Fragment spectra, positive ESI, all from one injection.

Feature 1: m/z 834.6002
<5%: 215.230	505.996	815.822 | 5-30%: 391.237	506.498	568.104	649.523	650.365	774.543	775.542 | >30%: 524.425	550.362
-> Tentatively the lipid PC 38:3 (C46H86NO8P, [M+Na]+). Another ion of the same compound would help confirm this. Confidence 0.66. It comes off at 894 s.

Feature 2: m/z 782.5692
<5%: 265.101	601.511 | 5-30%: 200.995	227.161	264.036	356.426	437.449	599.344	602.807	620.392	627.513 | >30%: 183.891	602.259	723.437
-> Best ion formula, uncertain: C44H81NO8P+. Some main peaks are unassigned, so the spectrum may be mixed. It comes off at 997 s.

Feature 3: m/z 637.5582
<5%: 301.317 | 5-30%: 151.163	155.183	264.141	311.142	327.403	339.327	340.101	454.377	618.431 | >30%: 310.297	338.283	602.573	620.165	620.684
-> Best ion formula, uncertain: C39H74NO5+. The selected precursor is its M+1 isotope peak. It comes off at 957 s.

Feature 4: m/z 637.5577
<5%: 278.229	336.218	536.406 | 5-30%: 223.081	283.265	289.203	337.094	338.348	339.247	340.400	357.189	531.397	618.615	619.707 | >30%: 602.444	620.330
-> Best ion formula, uncertain: C39H74NO5+. The selected precursor is its M+1 isotope peak. It comes off at 965 s.

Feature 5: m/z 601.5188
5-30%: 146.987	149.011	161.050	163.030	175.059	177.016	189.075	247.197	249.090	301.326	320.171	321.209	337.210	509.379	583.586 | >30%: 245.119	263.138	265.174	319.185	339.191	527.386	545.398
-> Best ion formula, uncertain: C39H69O4+. This scan alone may not settle the call. Some main peaks are unassigned, so the spectrum may be mixed. It comes off at 872 s.

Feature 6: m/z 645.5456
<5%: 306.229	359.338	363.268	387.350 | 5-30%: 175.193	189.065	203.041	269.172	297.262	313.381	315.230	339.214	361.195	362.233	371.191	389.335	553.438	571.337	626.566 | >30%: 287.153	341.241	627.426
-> Best ion formula, uncertain: C41H73O5+. Another ion of the same compound would help confirm this. Some main peaks are unassigned, so the spectrum may be mixed. It comes off at 965 s.

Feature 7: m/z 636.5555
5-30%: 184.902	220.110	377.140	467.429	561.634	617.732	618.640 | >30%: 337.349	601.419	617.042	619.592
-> Best ion formula, uncertain: C39H74NO5+. This scan alone may not settle the call. Some main peaks are unassigned, so the spectrum may be mixed. It comes off at 990 s.

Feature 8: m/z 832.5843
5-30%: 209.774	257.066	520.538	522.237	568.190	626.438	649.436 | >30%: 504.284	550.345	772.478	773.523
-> Tentatively the lipid PC 38:4 (C46H84NO8P, [M+Na]+). Another ion of the same compound would help confirm this. Confidence 0.68. It comes off at 787 s.

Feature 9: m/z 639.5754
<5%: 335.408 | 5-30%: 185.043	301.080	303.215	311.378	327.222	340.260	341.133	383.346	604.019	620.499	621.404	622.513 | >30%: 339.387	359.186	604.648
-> Best ion formula, uncertain: C39H76NO5+. The selected precursor is its M+1 isotope peak. It comes off at 948 s.

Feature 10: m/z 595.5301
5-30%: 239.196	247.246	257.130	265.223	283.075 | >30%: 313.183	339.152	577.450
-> Best ion formula, uncertain: C37H71O5+. Some main peaks are unassigned, so the spectrum may be mixed. It comes off at 974 s.

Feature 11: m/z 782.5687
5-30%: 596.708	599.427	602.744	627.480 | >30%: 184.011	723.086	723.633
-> Best ion formula, uncertain: C44H81NO8P+. Some main peaks are unassigned, so the spectrum may be mixed. It comes off at 931 s.

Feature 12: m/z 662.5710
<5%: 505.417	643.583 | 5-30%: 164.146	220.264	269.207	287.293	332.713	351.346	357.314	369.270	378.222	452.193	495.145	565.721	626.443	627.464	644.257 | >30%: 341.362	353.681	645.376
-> Best ion formula, uncertain: C41H76NO5+. This scan alone may not settle the call. Some main peaks are unassigned, so the spectrum may be mixed. It comes off at 989 s.

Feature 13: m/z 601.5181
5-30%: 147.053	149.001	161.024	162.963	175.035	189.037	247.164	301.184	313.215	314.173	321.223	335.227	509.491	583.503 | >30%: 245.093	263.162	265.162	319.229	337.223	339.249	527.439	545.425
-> Best ion formula, uncertain: C39H69O4+. This scan alone may not settle the call. Some main peaks are unassigned, so the spectrum may be mixed. It comes off at 869 s.

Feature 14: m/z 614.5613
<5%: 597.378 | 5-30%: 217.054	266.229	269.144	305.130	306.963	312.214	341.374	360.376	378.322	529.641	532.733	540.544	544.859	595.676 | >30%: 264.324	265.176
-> Best ion formula, uncertain: C37H74NO5+. The selected precursor is its M+2 isotope peak. It comes off at 980 s.

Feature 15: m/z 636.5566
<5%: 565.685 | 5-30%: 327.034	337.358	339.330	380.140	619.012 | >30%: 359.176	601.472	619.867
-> Best ion formula, uncertain: C39H74NO5+. Some main peaks are unassigned, so the spectrum may be mixed. It comes off at 788 s.

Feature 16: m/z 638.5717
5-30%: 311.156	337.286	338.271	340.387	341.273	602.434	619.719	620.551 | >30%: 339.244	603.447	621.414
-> Best ion formula, uncertain: C39H76NO5+. This scan alone may not settle the call. Some main peaks are unassigned, so the spectrum may be mixed. It comes off at 952 s.

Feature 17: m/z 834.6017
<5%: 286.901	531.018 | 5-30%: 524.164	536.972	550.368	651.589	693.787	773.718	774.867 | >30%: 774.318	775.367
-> Best ion formula, uncertain: C48H85NO8P+. Some main peaks are unassigned, so the spectrum may be mixed. It comes off at 962 s.

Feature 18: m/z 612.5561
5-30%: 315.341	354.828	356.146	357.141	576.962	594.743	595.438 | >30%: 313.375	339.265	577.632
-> Best ion formula, uncertain: C37H74NO5+. This scan alone may not settle the call. Some main peaks are unassigned, so the spectrum may be mixed. It comes off at 955 s.

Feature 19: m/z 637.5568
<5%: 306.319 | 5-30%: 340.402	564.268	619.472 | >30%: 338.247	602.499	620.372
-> Best ion formula, uncertain: C39H74NO5+. The selected precursor is its M+1 isotope peak. It comes off at 962 s.

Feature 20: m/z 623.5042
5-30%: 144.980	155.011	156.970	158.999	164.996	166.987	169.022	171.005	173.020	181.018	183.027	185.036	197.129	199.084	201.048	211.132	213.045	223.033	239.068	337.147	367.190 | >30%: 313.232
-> Best ion formula, uncertain: C41H67O4+. This scan alone may not settle the call. Some main peaks are unassigned, so the spectrum may be mixed. It comes off at 738 s.

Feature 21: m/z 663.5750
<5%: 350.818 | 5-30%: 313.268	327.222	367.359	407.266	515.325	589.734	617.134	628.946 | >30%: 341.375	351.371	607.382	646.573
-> Best ion formula, uncertain: C41H76NO5+. The selected precursor is its M+1 isotope peak. It comes off at 976 s.

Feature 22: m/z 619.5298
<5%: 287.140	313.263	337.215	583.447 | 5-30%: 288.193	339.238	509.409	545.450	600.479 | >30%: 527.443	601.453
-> Best ion formula, uncertain: C39H71O5+. Another ion of the same compound would help confirm this. Some main peaks are unassigned, so the spectrum may be mixed. It comes off at 890 s.

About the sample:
Organism or sample type: Mus musculus
Instrument: LTQ-FT Thermo Scientific
Material: hepatocyte lipid droplets
Genotype: wild type
Method: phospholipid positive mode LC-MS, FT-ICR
Treatment: fasted, normal chow diet
Study: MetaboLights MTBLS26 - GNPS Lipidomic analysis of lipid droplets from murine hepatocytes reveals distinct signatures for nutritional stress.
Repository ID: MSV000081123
